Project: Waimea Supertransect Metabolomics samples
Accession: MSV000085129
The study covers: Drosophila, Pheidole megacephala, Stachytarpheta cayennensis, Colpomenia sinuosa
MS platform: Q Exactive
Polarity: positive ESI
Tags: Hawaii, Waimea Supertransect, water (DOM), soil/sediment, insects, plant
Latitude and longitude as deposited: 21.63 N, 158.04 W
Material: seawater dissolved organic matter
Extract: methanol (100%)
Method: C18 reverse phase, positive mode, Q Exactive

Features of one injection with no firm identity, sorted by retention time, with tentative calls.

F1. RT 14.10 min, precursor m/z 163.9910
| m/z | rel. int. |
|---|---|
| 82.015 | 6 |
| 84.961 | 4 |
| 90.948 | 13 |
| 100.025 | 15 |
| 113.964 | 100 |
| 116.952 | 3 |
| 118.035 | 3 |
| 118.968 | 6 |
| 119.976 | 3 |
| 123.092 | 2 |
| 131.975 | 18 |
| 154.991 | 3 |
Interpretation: Probably not a sample metabolite as such: iron adduct ion, FeC5H6N3+. Estimated probability 0.90.

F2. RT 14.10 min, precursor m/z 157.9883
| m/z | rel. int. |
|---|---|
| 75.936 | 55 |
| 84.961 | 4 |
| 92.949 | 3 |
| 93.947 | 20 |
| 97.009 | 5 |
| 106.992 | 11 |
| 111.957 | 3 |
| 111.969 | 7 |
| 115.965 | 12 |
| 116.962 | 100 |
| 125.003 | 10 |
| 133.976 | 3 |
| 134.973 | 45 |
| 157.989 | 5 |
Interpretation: Reads as inorganic or metal-containing ion. Estimated probability 0.80.

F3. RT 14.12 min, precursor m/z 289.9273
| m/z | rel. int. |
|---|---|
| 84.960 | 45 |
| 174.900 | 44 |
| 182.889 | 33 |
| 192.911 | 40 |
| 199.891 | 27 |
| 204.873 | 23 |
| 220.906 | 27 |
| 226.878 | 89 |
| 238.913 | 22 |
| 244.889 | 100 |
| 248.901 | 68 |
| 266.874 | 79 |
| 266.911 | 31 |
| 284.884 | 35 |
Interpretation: Reads as inorganic or metal-containing ion. Estimated probability 0.80.

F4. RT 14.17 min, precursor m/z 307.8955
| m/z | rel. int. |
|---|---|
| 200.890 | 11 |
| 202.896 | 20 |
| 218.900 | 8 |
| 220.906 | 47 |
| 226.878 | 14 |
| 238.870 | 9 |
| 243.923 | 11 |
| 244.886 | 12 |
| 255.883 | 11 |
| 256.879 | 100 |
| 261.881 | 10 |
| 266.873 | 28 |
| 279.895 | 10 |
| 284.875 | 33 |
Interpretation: Reads as inorganic or metal-containing ion. Estimated probability 0.80.

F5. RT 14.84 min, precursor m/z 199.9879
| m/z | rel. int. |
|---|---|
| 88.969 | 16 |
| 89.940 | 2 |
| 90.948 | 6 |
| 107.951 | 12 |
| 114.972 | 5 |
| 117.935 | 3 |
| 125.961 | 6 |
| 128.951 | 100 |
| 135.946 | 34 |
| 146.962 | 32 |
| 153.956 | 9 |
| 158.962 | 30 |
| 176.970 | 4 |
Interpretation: Reads as inorganic or metal-containing ion. Estimated probability 0.80.
